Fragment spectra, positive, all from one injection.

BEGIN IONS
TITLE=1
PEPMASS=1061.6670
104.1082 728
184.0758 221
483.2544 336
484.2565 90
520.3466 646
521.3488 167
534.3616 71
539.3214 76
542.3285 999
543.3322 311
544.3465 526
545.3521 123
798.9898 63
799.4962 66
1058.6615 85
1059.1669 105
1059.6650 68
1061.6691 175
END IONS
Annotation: Best ion formula, uncertain: C52H100N2NaO14P2+. This scan alone may not settle the call. Some main peaks are unassigned, so the spectrum may be mixed. Eluted at 6.4 min.

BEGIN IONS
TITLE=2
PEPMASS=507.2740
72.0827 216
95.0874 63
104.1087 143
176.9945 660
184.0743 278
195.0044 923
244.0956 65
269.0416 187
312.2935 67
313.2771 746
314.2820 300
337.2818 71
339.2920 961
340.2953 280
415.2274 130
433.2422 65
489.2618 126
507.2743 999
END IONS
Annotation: Likely the lipid LPG 16:0 (C22H45O9P, [M+Na]+). Confidence 0.79. Eluted at 6.9 min.
Peak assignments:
- 95.0874 C7H11+
- 313.2771 C19H37O3+
- 339.2920 C21H39O3+
- 489.2618 C22H43NaO8P+ (H2O lost)
- 507.2743 C22H45NaO9P+ precursor

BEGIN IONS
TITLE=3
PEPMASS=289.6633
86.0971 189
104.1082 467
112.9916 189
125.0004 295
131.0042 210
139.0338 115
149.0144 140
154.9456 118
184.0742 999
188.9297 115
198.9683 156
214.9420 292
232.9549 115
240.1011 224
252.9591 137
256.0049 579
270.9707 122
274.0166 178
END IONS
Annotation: Low-mass fragments fit 86.0971 C5H12N+. Eluted at 6.8 min.

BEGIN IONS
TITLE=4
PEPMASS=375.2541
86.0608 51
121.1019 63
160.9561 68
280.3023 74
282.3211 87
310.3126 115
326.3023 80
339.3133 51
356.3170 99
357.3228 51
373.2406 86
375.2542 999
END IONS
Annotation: Best ion formula, uncertain: C21H36NaO4+. Another ion of the same compound would help confirm this. Eluted at 6.6 min.

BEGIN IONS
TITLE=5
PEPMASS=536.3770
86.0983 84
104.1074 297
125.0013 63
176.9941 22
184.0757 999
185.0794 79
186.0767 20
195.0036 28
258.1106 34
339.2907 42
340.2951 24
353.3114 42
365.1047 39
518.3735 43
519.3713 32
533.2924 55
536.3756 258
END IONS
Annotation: A weak lead: LPC 19:1, C27H54NO7P, [M+H]+. Confidence 0.53. Eluted at 7.1 min.
Peak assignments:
- 86.0983 C5H12N+
- 104.1074 C5H14NO+
- 125.0013 C2H6O4P+
- 339.2907 C21H39O3+
- 536.3756 C27H55NO7P+ precursor

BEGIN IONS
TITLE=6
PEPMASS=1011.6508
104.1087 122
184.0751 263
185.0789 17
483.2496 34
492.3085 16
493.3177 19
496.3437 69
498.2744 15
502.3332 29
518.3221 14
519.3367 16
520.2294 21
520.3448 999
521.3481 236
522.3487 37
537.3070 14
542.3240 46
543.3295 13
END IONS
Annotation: Best ion formula, uncertain: C50H97N2O14P2+. Another ion of the same compound would help confirm this. Some main peaks are unassigned, so the spectrum may be mixed. Eluted at 6.5 min.

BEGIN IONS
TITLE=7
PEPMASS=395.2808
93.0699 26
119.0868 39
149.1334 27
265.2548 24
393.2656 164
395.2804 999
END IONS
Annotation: Ranked ion formulas (unconfirmed): C23H39O5+ 0.77; C24H35N4O+ 0.14. Top candidate: [M+H]+ of C23H38O5. Assuming C23H39O5+: fragments: 265.2548 C18H33O+, 149.1334 C11H17+, 119.0868 C9H11+, 93.0699 C7H9+. Eluted at 7.0 min.

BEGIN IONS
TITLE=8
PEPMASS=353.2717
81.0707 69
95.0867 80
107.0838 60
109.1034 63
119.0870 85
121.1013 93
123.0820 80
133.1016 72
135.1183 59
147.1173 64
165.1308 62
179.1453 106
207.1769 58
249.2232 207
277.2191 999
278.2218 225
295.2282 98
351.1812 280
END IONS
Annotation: Best ion formula, uncertain: C21H37O4+. Confidence 0.54. Eluted at 6.6 min.
Peak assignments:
- 81.0707 C6H9+
- 95.0867 C7H11+
- 119.0870 C9H11+
- 121.1013 C9H13+
- 123.0820 C8H11O+
- 133.1016 C10H13+
- 135.1183 C10H15+
- 147.1173 C11H15+
- 179.1453 C12H19O+
- 207.1769 C14H23O+
- 249.2232 C17H29O+
- 277.2191 C18H29O2+ (C3H8O2 lost)
- 295.2282 C18H31O3+ (C3H6O lost)

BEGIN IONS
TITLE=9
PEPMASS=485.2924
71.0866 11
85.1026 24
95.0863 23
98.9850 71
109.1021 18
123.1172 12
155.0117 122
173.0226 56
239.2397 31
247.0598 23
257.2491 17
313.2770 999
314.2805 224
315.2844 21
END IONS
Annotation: A weak lead: LPG 16:0, C22H45O9P, [M+H]+. Confidence 0.68. Eluted at 6.8 min.
Peak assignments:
- 98.9850 H4O4P+
- 155.0117 C3H8O5P+
- 313.2770 C19H37O3+

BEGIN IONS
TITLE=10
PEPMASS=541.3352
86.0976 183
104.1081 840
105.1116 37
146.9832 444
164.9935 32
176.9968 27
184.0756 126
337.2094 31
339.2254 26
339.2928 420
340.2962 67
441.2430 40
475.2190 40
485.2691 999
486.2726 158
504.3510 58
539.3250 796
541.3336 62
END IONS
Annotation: Low-mass fragments fit 104.1081 C5H14NO+, 86.0976 C5H12N+. Often a marker: 104.1081 (choline); isomers are possible. Eluted at 6.8 min.

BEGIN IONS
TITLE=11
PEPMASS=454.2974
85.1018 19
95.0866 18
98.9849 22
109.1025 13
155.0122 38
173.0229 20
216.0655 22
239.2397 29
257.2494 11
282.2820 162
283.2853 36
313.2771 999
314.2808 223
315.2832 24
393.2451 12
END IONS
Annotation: Likely the lipid LPE 16:0 (C21H44NO7P, [M+H]+). Confidence 0.84. Eluted at 6.6 min.
Peak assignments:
- 282.2820 C18H36NO+
- 313.2771 C19H37O3+

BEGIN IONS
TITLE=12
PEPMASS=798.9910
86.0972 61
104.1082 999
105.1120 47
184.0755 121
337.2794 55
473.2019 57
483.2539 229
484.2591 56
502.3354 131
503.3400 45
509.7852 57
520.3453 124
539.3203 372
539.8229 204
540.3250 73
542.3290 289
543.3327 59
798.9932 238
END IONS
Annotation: Low-mass fragments fit 104.1082 C5H14NO+, 86.0972 C5H12N+. Often a marker: 104.1082 (choline); isomers are possible. Eluted at 6.4 min.

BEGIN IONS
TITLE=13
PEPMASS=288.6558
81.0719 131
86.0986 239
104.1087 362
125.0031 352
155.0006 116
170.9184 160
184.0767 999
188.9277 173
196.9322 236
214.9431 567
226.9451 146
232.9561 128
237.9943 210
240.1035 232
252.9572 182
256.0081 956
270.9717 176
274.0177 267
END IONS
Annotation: Not annotated. Eluted at 6.4 min.

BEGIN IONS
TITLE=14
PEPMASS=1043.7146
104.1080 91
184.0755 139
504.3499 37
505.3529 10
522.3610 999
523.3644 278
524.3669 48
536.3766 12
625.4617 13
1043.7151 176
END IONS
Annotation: Composition C52H105N2O14P2+; not identified further. Some main peaks are unassigned, so the spectrum may be mixed. Eluted at 6.8 min.

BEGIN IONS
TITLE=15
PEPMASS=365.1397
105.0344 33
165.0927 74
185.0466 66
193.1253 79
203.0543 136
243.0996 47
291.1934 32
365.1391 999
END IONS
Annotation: Composition C20H22NaO5+; not identified further. Another ion of the same compound would help confirm this. Eluted at 6.9 min.

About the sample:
Source given for the study: food metagenome
Instrument: maXis
Preparation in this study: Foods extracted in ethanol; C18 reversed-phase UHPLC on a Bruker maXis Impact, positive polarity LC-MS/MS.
Material: food
Method: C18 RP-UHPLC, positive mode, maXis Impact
Extract: ethanol
Dose: 1x dilution
Title: FOOD Project - Plate 1
Tags: Global FoodOmics, plate_1, simple and complex
MassIVE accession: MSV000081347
